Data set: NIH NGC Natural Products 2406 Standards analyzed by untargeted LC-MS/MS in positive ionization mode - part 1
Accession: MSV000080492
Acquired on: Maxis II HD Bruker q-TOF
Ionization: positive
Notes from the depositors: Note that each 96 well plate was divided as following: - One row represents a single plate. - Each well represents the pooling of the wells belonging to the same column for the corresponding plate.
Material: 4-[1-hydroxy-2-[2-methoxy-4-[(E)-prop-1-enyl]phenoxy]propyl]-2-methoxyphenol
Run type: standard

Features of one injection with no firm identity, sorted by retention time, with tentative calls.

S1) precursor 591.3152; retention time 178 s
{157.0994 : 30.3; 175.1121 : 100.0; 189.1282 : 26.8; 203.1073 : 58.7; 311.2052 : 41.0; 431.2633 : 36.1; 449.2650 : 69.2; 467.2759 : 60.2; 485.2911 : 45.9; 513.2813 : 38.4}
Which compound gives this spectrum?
Likely CC(=O)OC(C)(C)C=CC(=O)C(C)(O)C1C(O)CC2(C)C3CC=C(C(C)(C)C(=O)O)C(CC(=O)O)C3(C)C(=O)CC12C (C32H46O10, [M+H]+). (p = 0.81).
Peaks: 513.2813 C30H41O7+; 485.2911 C29H41O6+; 467.2759 C29H39O5+; 449.2650 C29H37O4+; 311.2052 C14H31O7+; 203.1073 C13H15O2+; 189.1282 C13H17O+; 175.1121 C12H15O+; 157.0994 C12H13+
Possible structures for C32H46O10 [M+H]+ (probability): CC(=O)OC(C)(C)C=CC(=O)C(C)(O)C1C(O)CC2(C)C3CC=C(C(C)(C)C(=O)O)C(CC(=O)O)C3(C)C(=O)CC12C, p=0.81; none of these, p=0.19

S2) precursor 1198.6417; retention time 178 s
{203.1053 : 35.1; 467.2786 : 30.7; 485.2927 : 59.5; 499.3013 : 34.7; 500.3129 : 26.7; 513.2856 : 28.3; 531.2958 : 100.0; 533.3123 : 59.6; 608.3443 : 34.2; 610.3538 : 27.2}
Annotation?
Composition C64H96NO20+; not identified further. Another ion of the same compound would help confirm this. (p = 0.92).
Peaks: 500.3129 C33H42NO3+; 203.1053 C13H15O2+

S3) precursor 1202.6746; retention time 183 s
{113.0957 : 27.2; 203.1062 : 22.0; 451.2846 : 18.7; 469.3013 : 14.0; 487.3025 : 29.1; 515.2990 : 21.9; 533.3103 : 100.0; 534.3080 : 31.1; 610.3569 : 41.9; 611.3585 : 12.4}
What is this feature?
Composition C64H100NO20+; not identified further. Another ion of the same compound would help confirm this. Much of the strong signal is not assigned to this ion.

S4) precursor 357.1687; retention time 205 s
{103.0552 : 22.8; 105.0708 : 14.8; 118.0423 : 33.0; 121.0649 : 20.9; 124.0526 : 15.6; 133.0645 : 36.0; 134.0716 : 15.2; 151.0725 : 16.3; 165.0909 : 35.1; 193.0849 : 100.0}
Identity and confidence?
[M+H-H2O]+ of C21H26O6; best candidate, uncertain: C=CCc1cc(OC)c(OC(C)C(O)c2ccc(O)c(OC)c2)c(OC)c1. (p = 0.66).
Peaks: 193.0849 C11H13O3+; 165.0909 C10H13O2+; 133.0645 C9H9O+; 121.0649 C8H9O+; 105.0708 C8H9+; 103.0552 C8H7+
Possible structures for C21H26O6 [M+H-H2O]+ (probability): C=CCc1cc(OC)c(OC(C)C(O)c2ccc(O)c(OC)c2)c(OC)c1, p=0.66; none of these, p=0.34

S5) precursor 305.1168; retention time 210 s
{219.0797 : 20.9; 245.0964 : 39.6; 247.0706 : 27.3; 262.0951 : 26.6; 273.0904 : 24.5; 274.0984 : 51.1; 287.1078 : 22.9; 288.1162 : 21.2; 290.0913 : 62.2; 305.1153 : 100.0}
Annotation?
Ion C20H17O3+, likely [M+H]+ of C20H16O3; structure open. (p = 0.80).
Peaks: 305.1153 C20H17O3+ (precursor); 287.1078 C20H15O2+; 273.0904 C19H13O2+; 245.0964 C18H13O+; 219.0797 C16H11O+

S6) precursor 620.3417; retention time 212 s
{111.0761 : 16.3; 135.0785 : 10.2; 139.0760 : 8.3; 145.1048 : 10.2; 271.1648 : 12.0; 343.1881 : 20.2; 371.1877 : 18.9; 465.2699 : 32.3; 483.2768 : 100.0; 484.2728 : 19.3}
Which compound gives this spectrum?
Ion formula probably C33H50NO10+. (p = 0.52).
Peaks: 484.2728 C28H38NO6+; 483.2768 C29H39O6+; 465.2699 C22H41O10+; 343.1881 C21H27O4+; 139.0760 C8H11O2+

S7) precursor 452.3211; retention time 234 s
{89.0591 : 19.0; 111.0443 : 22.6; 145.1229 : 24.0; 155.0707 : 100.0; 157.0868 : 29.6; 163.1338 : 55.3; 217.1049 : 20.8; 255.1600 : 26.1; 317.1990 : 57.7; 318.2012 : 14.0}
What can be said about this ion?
[M+NH4]+ of C22H42O8; best candidate, uncertain: Bis[2-(2-butoxyethoxy)ethyl] hexandioate, CCCCOCCOCCOC(=O)CCCCC(=O)OCCOCCOCCCC. (p = 0.65).
Peaks: 217.1049 C10H17O5+; 163.1338 C8H19O3+; 157.0868 C8H13O3+; 155.0707 C8H11O3+; 145.1229 C8H17O2+; 111.0443 C6H7O2+; 89.0591 C4H9O2+
Possible structures for C22H42O8 [M+NH4]+ (probability): Bis[2-(2-butoxyethoxy)ethyl] hexandioate, CCCCOCCOCCOC(=O)CCCCC(=O)OCCOCCOCCCC, p=0.65; bis[2-[2-(2-methylpropoxy)ethoxy]ethyl] hexanedioate, CC(C)COCCOCCOC(=O)CCCCC(=O)OCCOCCOCC(C)C, p=0.05; none of these, p=0.30
